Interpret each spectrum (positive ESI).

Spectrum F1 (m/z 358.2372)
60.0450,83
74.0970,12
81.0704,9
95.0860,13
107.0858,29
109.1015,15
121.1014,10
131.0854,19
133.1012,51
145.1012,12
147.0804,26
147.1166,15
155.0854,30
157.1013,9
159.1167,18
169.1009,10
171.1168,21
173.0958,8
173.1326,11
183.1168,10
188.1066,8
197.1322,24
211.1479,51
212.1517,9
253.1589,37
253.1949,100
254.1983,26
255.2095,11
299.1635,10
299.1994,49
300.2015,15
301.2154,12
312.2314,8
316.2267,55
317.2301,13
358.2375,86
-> C22H32NO3+; most likely C22H31NO3 as [M+H]+. No structure assigned. Estimated probability 0.83. RT = 5.6 min.
Peak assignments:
358.2375 = C22H32NO3+ precursor
316.2267 = C20H30NO2+ (C2H2O lost)
312.2314 = C21H30NO+ (CH2O2 lost)
301.2154 = C20H29O2+ (C2H3NO lost)
299.1635 = C19H23O3+ (C3H9N lost)
253.1949 = C19H25+
253.1589 = C18H21O+
211.1479 = C16H19+
197.1322 = C15H17+
188.1066 = C12H14NO+
183.1168 = C14H15+
173.0958 = C12H13O+
171.1168 = C13H15+
169.1009 = C13H13+
157.1013 = C12H13+
155.0854 = C12H11+
147.0804 = C10H11O+
109.1015 = C8H13+
107.0858 = C8H11+
95.0860 = C7H11+
81.0704 = C6H9+
74.0970 = C4H12N+
60.0450 = C2H6NO+

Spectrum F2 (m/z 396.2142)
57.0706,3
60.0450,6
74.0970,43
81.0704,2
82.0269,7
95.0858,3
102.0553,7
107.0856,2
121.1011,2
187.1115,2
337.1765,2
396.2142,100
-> C22H31NNaO4+; most likely C22H31NO4 as [M+Na]+. No structure assigned. Estimated probability 0.80. RT = 5.6 min.
Peak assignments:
396.2142 = C22H31NNaO4+ precursor
107.0856 = C8H11+
102.0553 = C4H8NO2+
95.0858 = C7H11+
82.0269 = C2H5NNaO+
74.0970 = C4H12N+
60.0450 = C2H6NO+
57.0706 = C4H9+

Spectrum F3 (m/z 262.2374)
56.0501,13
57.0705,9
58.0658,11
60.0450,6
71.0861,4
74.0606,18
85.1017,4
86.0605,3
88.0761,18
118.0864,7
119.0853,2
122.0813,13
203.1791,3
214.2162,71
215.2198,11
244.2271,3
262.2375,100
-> [M+H]+ of C14H31NO3; a weak lead is N,N-bis(2-hydroxyethyl)decan-1-amine oxide, CCCCCCCCCC[N+]([O-])(CCO)CCO or something close to it. Estimated probability 0.62. RT = 5.6 min.
Structure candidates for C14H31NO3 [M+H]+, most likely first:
0.62 N,N-bis(2-hydroxyethyl)decan-1-amine oxide, CCCCCCCCCC[N+]([O-])(CCO)CCO
0.38 something else
Peak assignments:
262.2375 = C14H32NO3+ precursor
214.2162 = C13H28NO+ (CH4O2 lost)
122.0813 = C4H12NO3+
118.0864 = C5H12NO2+
88.0761 = C4H10NO+
86.0605 = C4H8NO+
85.1017 = C6H13+
74.0606 = C3H8NO+
71.0861 = C5H11+
60.0450 = C2H6NO+
58.0658 = C3H8N+
57.0705 = C4H9+
56.0501 = C3H6N+

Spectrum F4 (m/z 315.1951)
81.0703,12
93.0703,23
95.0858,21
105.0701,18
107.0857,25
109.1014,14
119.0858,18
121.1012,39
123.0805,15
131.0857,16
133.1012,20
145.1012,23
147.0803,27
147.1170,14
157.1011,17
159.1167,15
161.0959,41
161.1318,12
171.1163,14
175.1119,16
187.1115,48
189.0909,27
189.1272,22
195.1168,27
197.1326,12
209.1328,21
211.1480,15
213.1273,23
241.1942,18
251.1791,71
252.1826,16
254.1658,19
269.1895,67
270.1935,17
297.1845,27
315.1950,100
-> C20H27O3+; most likely C20H26O3 as [M+H]+. No structure assigned. Class: Prenol lipids. Estimated probability 0.71. RT = 5.6 min.
Peak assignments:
315.1950 = C20H27O3+ precursor
297.1845 = C20H25O2+ (H2O lost)
269.1895 = C19H25O+ (CH2O2 lost)
254.1658 = C18H22O+•
251.1791 = C19H23+ (CH2O2 + H2O lost)
241.1942 = C18H25+ (C2H2O3 lost)
213.1273 = C15H17O+
211.1480 = C16H19+
209.1328 = C16H17+
197.1326 = C15H17+
195.1168 = C15H15+
189.1272 = C13H17O+
189.0909 = C12H13O2+
187.1115 = C13H15O+
175.1119 = C12H15O+
171.1163 = C13H15+
161.1318 = C12H17+
161.0959 = C11H13O+
157.1011 = C12H13+
147.0803 = C10H11O+
123.0805 = C8H11O+
119.0858 = C9H11+
109.1014 = C8H13+
107.0857 = C8H11+
105.0701 = C8H9+
95.0858 = C7H11+
93.0703 = C7H9+
81.0703 = C6H9+

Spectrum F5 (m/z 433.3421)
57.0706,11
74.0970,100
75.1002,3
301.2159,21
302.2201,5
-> Ion formula probably C26H45N2O3+. Estimated probability 0.59. RT = 5.6 min.
Peak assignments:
301.2159 = C20H29O2+
74.0970 = C4H12N+
57.0706 = C4H9+

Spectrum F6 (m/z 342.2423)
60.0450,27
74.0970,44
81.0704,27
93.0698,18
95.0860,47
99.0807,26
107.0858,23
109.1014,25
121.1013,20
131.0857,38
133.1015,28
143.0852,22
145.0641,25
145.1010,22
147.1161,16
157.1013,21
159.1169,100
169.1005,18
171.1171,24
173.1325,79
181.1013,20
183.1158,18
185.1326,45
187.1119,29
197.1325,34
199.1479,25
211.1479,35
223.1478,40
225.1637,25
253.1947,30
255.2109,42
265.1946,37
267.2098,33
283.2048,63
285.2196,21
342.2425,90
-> C22H32NO2+; most likely C22H31NO2 as [M+H]+. No structure assigned. Class: Prenol lipids. Estimated probability 0.79. RT = 5.7 min.
Structure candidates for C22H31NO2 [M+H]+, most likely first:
0.12 CC(=O)NC(=O)C1(C)CCCC2(C)c3ccc(C(C)C)cc3CCC12 (in silico)
0.88 something else
Peak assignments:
342.2425 = C22H32NO2+ precursor
283.2048 = C20H27O+ (C2H5NO lost)
265.1946 = C20H25+ (C2H7NO2 lost)
255.2109 = C19H27+ (C3H5NO2 lost)
253.1947 = C19H25+ (C3H7NO2 lost)
225.1637 = C17H21+
223.1478 = C17H19+
211.1479 = C16H19+
199.1479 = C15H19+
197.1325 = C15H17+
187.1119 = C13H15O+
185.1326 = C14H17+
181.1013 = C14H13+
171.1171 = C13H15+
169.1005 = C13H13+
157.1013 = C12H13+
145.0641 = C10H9O+
143.0852 = C11H11+
109.1014 = C8H13+
107.0858 = C8H11+
99.0807 = C6H11O+
95.0860 = C7H11+
93.0698 = C7H9+
81.0704 = C6H9+
74.0970 = C4H12N+
60.0450 = C2H6NO+

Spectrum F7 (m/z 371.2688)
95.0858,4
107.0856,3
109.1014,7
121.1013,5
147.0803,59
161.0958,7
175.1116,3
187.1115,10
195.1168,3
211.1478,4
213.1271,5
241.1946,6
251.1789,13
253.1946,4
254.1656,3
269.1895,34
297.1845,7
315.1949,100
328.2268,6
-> Ion formula probably C23H35N2O2+. This ion alone may not settle the call. Estimated probability 0.67. RT = 5.6 min.
Peak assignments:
328.2268 = C21H30NO2+ (C2H5N lost)
297.1845 = C20H25O2+ (C3H10N2 lost)
269.1895 = C19H25O+
253.1946 = C19H25+
251.1789 = C19H23+
241.1946 = C18H25+
213.1271 = C15H17O+
187.1115 = C13H15O+
161.0958 = C11H13O+
147.0803 = C10H11O+
109.1014 = C8H13+

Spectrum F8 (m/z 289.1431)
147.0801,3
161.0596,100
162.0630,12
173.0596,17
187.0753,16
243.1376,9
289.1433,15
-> Tentatively CC1(C(=O)O)CCCC2(C)c3ccc(O)cc3C(=O)CC12 (C17H20O4, [M+H]+). Class: Prenol lipids. Estimated probability 0.65. RT = 5.6 min.
Structure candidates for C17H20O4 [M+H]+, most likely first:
0.65 CC1(C(=O)O)CCCC2(C)c3ccc(O)cc3C(=O)CC12
0.03 CC1(C(=O)O)CCCC2(C)c3cc(O)ccc3C(=O)CC12 (in silico)
0.32 something else
Peak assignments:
289.1433 = C17H21O4+ precursor
243.1376 = C16H19O2+ (CH2O2 lost)
187.0753 = C12H11O2+
173.0596 = C11H9O2+
161.0596 = C10H9O2+

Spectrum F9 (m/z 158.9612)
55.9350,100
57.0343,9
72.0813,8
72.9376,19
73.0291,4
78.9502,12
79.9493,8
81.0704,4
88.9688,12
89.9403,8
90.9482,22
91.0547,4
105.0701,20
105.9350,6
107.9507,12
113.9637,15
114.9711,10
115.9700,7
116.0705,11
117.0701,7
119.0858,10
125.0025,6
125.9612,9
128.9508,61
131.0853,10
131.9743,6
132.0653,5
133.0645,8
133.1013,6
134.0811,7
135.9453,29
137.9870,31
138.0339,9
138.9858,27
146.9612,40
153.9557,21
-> Likely inorganic or metal-containing ion. Estimated probability 0.80. RT = 5.6 min

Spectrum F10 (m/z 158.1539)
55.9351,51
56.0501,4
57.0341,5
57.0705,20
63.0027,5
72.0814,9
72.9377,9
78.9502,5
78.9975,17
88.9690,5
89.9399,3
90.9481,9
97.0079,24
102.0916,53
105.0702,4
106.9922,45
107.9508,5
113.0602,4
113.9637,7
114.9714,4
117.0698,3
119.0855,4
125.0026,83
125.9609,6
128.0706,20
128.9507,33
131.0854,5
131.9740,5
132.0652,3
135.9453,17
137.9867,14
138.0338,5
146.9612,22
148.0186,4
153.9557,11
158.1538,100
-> Ion formula probably C9H20NO+. Some main peaks are unassigned, so the spectrum may be mixed. RT = 5.6 min

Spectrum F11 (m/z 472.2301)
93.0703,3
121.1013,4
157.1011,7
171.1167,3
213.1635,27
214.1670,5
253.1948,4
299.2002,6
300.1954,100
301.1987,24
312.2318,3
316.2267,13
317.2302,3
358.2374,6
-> Ranked ion formulas (unconfirmed): C24H35NNaO7+ 0.20. Small ions: 157.1011 C12H13+. RT = 5.6 min

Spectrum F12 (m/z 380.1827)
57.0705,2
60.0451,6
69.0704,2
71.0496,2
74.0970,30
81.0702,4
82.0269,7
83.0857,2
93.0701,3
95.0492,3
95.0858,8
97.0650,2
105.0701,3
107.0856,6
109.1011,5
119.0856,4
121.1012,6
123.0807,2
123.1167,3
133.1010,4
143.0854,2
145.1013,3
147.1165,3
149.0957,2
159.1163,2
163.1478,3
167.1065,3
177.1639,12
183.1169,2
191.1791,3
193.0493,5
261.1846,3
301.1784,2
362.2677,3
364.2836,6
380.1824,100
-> Ion formula probably C21H27NNaO4+. This ion alone may not settle the call. Estimated probability 0.86. RT = 5.7 min.
Peak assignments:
380.1824 = C21H27NNaO4+ precursor
261.1846 = C17H25O2+
193.0493 = C10H9O4+
191.1791 = C14H23+
183.1169 = C14H15+
177.1639 = C13H21+
167.1065 = C10H15O2+
163.1478 = C12H19+
149.0957 = C10H13O+
143.0854 = C11H11+
123.0807 = C8H11O+
119.0856 = C9H11+
109.1011 = C8H13+
107.0856 = C8H11+
105.0701 = C8H9+
97.0650 = C6H9O+
95.0858 = C7H11+
95.0492 = C6H7O+
93.0701 = C7H9+
83.0857 = C6H11+
82.0269 = C2H5NNaO+
81.0702 = C6H9+
74.0970 = C4H12N+
71.0496 = C4H7O+
69.0704 = C5H9+
60.0451 = C2H6NO+
57.0705 = C4H9+

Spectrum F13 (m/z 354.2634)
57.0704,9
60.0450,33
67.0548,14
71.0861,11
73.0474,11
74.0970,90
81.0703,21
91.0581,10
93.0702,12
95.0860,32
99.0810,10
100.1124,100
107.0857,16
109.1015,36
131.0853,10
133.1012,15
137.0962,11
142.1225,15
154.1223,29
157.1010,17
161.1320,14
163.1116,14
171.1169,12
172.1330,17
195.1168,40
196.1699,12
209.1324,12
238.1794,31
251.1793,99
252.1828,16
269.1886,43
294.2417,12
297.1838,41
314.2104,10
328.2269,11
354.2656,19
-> C20H36NO4+; most likely C20H35NO4 as [M+H]+. No structure assigned. Estimated probability 0.78. RT = 5.6 min.
Peak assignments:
354.2656 = C20H36NO4+ precursor
251.1793 = C19H23+
238.1794 = C14H24NO2+
196.1699 = C12H22NO+
172.1330 = C9H18NO2+
171.1169 = C13H15+
163.1116 = C11H15O+
161.1320 = C12H17+
157.1010 = C12H13+
154.1223 = C9H16NO+
142.1225 = C8H16NO+
137.0962 = C9H13O+
109.1015 = C8H13+
107.0857 = C8H11+
100.1124 = C6H14N+
99.0810 = C6H11O+
95.0860 = C7H11+
93.0702 = C7H9+
81.0703 = C6H9+
74.0970 = C4H12N+
71.0861 = C5H11+
67.0548 = C5H7+
60.0450 = C2H6NO+
57.0704 = C4H9+

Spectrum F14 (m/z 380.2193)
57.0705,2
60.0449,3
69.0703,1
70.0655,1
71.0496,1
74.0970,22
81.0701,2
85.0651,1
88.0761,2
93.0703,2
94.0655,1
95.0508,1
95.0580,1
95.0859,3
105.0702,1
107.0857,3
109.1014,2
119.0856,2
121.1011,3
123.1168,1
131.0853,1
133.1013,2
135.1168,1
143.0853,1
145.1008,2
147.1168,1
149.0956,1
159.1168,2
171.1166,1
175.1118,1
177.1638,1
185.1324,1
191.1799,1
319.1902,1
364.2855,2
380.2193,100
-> C22H31NNaO3+; most likely C22H31NO3 as [M+Na]+. No structure assigned. This ion alone may not settle the call. Estimated probability 0.84. RT = 5.7 min.
Peak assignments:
380.2193 = C22H31NNaO3+ precursor
191.1799 = C14H23+
185.1324 = C14H17+
177.1638 = C13H21+
175.1118 = C12H15O+
171.1166 = C13H15+
149.0956 = C10H13O+
143.0853 = C11H11+
119.0856 = C9H11+
109.1014 = C8H13+
107.0857 = C8H11+
105.0702 = C8H9+
95.0859 = C7H11+
94.0655 = C6H8N+
93.0703 = C7H9+
88.0761 = C4H10NO+
85.0651 = C5H9O+
81.0701 = C6H9+
74.0970 = C4H12N+
71.0496 = C4H7O+
70.0655 = C4H8N+
69.0703 = C5H9+
60.0449 = C2H6NO+
57.0705 = C4H9+

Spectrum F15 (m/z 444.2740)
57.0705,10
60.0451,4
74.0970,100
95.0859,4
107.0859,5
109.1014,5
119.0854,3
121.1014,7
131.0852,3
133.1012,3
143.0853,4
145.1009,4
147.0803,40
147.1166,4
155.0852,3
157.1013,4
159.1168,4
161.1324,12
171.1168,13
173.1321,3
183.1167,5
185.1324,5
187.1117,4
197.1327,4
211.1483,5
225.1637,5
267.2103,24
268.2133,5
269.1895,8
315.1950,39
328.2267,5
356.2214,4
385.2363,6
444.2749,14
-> Ion formula probably C26H38NO5+. A better scan would help confirm this. Estimated probability 0.77. RT = 5.6 min.
Peak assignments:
444.2749 = C26H38NO5+ precursor
328.2267 = C21H30NO2+
315.1950 = C20H27O3+
269.1895 = C19H25O+
267.2103 = C20H27+
225.1637 = C17H21+
211.1483 = C16H19+
197.1327 = C15H17+
187.1117 = C13H15O+
185.1324 = C14H17+
183.1167 = C14H15+
171.1168 = C13H15+
161.1324 = C12H17+
157.1013 = C12H13+
147.0803 = C10H11O+
109.1014 = C8H13+
107.0859 = C8H11+
95.0859 = C7H11+
74.0970 = C4H12N+
57.0705 = C4H9+

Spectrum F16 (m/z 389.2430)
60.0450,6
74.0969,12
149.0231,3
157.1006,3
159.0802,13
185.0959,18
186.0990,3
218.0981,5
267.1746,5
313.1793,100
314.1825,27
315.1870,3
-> Ion formula probably C22H33N2O4+. This ion alone may not settle the call. Estimated probability 0.75. RT = 5.7 min.
Peak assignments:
313.1793 = C20H25O3+ (C2H8N2O lost)
267.1746 = C19H23O+
185.0959 = C13H13O+
159.0802 = C11H11O+
74.0969 = C4H12N+
60.0450 = C2H6NO+

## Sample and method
Source given for the study: environmental samples
Acquired on: Q Exactive HF
Preparation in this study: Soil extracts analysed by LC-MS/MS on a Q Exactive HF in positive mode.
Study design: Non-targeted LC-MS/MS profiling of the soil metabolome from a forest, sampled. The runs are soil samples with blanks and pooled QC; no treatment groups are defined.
Method: positive mode LC-MS/MS, Q Exactive HF
Material: forest soil
Setting: forest
Project: Tuebingen Forest Soil Meta-Metabolome
Tags: Soil, Meta-Metabolome
